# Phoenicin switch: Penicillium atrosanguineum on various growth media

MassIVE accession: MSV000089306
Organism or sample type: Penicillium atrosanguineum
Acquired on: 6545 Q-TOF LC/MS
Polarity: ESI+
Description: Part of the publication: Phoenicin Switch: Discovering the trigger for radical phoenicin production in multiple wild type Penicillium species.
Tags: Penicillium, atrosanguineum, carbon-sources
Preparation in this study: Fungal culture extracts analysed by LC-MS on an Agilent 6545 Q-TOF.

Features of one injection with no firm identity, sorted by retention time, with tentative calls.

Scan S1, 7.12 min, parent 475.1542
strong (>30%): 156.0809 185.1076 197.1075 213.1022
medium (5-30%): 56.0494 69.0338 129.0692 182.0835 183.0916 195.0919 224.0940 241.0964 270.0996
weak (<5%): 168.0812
Small ions: 156.0809 C11H10N+, 129.0692 C10H9+, 69.0338 C4H5O+, 56.0494 C3H6N+. Ranked ion formulas (unconfirmed): C19H27N2O12+ (score 0.25, explains 97%).

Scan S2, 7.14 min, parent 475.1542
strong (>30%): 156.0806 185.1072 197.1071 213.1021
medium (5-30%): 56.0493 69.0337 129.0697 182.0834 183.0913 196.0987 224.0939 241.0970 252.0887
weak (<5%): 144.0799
Small ions: 156.0806 C11H10N+, 129.0697 C10H9+, 56.0493 C3H6N+. Ranked ion formulas (unconfirmed): C19H27N2O12+ (score 0.20, explains 97%).

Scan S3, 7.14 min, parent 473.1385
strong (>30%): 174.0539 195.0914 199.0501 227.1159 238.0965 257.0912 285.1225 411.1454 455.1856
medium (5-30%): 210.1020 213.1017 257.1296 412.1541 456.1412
Ranked ion formulas (unconfirmed): C23H25N2O7S+ (score 0.09, explains 85%).

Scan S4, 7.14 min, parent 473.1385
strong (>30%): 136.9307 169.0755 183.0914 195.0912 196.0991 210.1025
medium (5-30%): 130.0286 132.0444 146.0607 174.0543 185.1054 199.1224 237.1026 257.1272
Ranked ion formulas (unconfirmed): C19H25N2O12+ (score 0.16, explains 91%).

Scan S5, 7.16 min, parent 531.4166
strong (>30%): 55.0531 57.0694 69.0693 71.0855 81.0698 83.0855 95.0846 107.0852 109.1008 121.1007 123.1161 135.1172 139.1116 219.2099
Small ions: 135.1172 C10H15+, 123.1161 C9H15+, 121.1007 C9H13+, 109.1008 C8H13+, 107.0852 C8H11+, 83.0855 C6H11+, 81.0698 C6H9+, 71.0855 C5H11+, 69.0693 C5H9+, 57.0694 C4H9+, 55.0531 C4H7+. Ranked ion formulas (unconfirmed): C37H55O2+ (score 0.46, explains 92%); C30H60O5P+ (score 0.19, explains 92%); C32H55N2O4+ (score 0.16, explains 92%). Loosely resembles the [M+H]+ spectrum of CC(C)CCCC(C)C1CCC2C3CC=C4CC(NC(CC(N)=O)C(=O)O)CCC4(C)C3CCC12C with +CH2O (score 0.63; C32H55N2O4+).

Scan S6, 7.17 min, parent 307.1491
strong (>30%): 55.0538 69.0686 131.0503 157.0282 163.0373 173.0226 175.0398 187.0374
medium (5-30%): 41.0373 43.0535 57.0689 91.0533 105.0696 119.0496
Small ions: 105.0696 C8H9+, 57.0689 C4H9+, 55.0538 C4H7+, 43.0535 C3H7+.

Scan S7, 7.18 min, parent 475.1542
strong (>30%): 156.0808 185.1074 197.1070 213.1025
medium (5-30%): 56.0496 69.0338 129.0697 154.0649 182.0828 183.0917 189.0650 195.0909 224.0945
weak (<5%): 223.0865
Small ions: 156.0808 C11H10N+, 129.0697 C10H9+, 69.0338 C4H5O+, 56.0496 C3H6N+. Ranked ion formulas (unconfirmed): C19H27N2O12+ (score 0.29, explains 95%).

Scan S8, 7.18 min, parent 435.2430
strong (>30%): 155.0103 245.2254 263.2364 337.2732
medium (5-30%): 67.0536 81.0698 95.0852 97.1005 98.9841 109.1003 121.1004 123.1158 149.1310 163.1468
Small ions: 121.1004 C9H13+, 109.1003 C8H13+, 97.1005 C7H13+, 95.0852 C7H11+, 81.0698 C6H9+, 67.0536 C5H7+.

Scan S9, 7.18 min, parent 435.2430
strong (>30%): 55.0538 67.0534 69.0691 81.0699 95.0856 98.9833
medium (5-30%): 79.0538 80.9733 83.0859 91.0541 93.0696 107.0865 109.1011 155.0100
Small ions: 109.1011 C8H13+, 95.0856 C7H11+, 93.0696 C7H9+, 91.0541 C7H7+, 83.0859 C6H11+, 81.0699 C6H9+, 79.0538 C6H7+, 69.0691 C5H9+, 67.0534 C5H7+, 55.0538 C4H7+.

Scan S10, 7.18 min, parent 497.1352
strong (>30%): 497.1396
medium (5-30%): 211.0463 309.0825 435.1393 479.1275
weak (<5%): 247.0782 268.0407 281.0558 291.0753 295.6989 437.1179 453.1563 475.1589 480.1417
Precursor loses H2O to 479.1275. Ranked ion formulas (unconfirmed): C25H25N2O7S+ (score 0.19, explains 73%).

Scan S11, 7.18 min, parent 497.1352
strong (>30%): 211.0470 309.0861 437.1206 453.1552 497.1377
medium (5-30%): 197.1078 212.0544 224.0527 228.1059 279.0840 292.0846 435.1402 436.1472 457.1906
Not annotated.

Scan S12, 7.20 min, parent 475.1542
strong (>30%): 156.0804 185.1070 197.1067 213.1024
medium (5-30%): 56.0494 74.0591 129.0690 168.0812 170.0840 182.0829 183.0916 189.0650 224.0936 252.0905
Small ions: 156.0804 C11H10N+, 129.0690 C10H9+, 74.0591 C3H8NO+, 56.0494 C3H6N+.

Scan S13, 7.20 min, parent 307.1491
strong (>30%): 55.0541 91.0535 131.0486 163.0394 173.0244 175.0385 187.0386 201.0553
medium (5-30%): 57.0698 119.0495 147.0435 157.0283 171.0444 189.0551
Small ions: 91.0535 C7H7+, 57.0698 C4H9+, 55.0541 C4H7+. Commonly read as 91.0535 (benzyl or tropylium), though other structures fit.

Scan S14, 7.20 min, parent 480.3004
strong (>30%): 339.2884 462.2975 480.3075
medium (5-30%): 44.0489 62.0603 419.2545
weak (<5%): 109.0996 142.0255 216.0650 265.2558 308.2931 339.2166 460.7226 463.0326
Small ions: 62.0603 C2H8NO+, 44.0489 C2H6N+.

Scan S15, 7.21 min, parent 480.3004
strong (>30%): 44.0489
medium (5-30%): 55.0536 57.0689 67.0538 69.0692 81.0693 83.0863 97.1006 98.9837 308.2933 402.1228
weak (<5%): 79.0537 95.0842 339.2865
Small ions: 97.1006 C7H13+, 83.0863 C6H11+, 81.0693 C6H9+, 69.0692 C5H9+, 67.0538 C5H7+, 57.0689 C4H9+, 55.0536 C4H7+, 44.0489 C2H6N+.

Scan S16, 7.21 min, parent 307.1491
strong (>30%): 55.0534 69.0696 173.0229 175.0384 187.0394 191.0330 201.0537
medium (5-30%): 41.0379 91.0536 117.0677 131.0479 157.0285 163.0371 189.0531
Small ions: 91.0536 C7H7+, 69.0696 C5H9+, 55.0534 C4H7+, 41.0379 C3H5+. Commonly read as 91.0536 (benzyl or tropylium), though other structures fit.

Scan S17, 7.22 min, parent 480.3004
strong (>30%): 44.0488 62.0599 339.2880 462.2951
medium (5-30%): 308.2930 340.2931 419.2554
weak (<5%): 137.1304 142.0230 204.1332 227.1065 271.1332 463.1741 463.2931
Small ions: 62.0599 C2H8NO+, 44.0488 C2H6N+.

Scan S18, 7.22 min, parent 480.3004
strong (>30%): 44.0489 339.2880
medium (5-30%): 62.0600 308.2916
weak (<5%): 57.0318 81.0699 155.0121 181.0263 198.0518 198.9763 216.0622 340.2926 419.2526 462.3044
Small ions: 62.0600 C2H8NO+, 44.0489 C2H6N+.

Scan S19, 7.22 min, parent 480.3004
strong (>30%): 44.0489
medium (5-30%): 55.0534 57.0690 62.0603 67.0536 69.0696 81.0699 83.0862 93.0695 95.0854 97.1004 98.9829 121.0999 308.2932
Small ions: 97.1004 C7H13+, 95.0854 C7H11+, 93.0695 C7H9+, 83.0862 C6H11+, 81.0699 C6H9+, 69.0696 C5H9+, 67.0536 C5H7+, 62.0603 C2H8NO+, 57.0690 C4H9+, 55.0534 C4H7+, 44.0489 C2H6N+.

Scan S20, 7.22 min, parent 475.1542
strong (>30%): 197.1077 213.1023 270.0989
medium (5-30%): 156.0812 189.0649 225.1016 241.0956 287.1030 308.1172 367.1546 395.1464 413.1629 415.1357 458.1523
Precursor loses C2H4O2 to 415.1357. Small ions: 156.0812 C11H10N+.

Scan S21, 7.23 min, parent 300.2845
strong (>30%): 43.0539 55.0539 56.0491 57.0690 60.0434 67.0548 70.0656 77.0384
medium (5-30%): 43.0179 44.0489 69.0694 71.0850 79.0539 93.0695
Small ions: 93.0695 C7H9+, 79.0539 C6H7+, 77.0384 C6H5+, 71.0850 C5H11+, 70.0656 C4H8N+, 69.0694 C5H9+, 67.0548 C5H7+, 60.0434 C2H6NO+, 57.0690 C4H9+, 56.0491 C3H6N+, 55.0539 C4H7+, 44.0489 C2H6N+, 43.0539 C3H7+, 43.0179 C2H3O+. Commonly read as 70.0656 (proline immonium), though other structures fit.

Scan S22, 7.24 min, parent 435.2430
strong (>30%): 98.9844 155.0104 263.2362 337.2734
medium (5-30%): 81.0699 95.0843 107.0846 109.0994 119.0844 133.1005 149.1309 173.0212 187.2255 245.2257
Small ions: 133.1005 C10H13+, 107.0846 C8H11+, 81.0699 C6H9+.

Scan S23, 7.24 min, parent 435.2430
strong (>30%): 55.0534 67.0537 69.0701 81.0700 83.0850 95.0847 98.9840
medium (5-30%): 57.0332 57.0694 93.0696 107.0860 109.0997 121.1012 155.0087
Small ions: 121.1012 C9H13+, 107.0860 C8H11+, 95.0847 C7H11+, 93.0696 C7H9+, 83.0850 C6H11+, 81.0700 C6H9+, 69.0701 C5H9+, 67.0537 C5H7+, 57.0694 C4H9+, 57.0332 C3H5O+, 55.0534 C4H7+.

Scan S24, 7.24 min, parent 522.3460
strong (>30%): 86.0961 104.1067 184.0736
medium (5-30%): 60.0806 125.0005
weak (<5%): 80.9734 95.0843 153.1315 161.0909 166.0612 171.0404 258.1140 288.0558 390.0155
Small ions: 104.1067 C5H14NO+, 86.0961 C5H12N+, 60.0806 C3H10N+. Commonly read as 104.1067 (choline), though other structures fit.

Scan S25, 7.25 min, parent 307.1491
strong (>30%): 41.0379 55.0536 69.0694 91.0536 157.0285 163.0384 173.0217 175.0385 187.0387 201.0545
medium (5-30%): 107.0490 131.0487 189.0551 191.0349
Small ions: 91.0536 C7H7+, 69.0694 C5H9+, 55.0536 C4H7+, 41.0379 C3H5+. Commonly read as 91.0536 (benzyl or tropylium), though other structures fit.

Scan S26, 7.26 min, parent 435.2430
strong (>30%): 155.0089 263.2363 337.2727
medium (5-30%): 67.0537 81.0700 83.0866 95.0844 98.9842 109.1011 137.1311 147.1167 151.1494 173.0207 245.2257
Small ions: 147.1167 C11H15+, 109.1011 C8H13+, 81.0700 C6H9+, 67.0537 C5H7+.

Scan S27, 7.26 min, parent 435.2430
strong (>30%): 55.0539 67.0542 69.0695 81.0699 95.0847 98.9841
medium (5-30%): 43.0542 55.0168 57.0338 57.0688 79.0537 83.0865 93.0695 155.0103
Small ions: 95.0847 C7H11+, 93.0695 C7H9+, 81.0699 C6H9+, 79.0537 C6H7+, 69.0695 C5H9+, 67.0542 C5H7+, 57.0688 C4H9+, 57.0338 C3H5O+, 55.0539 C4H7+, 55.0168 C3H3O+, 43.0542 C3H7+.

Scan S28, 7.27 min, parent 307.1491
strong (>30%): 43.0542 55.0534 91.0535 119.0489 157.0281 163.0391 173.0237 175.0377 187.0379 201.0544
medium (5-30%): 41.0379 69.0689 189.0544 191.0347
Small ions: 91.0535 C7H7+, 69.0689 C5H9+, 55.0534 C4H7+, 43.0542 C3H7+, 41.0379 C3H5+. Commonly read as 91.0535 (benzyl or tropylium), though other structures fit.

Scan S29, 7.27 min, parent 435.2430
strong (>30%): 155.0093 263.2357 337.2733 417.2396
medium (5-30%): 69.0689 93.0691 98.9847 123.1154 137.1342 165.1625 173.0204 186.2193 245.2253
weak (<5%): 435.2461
Small ions: 93.0691 C7H9+, 69.0689 C5H9+.
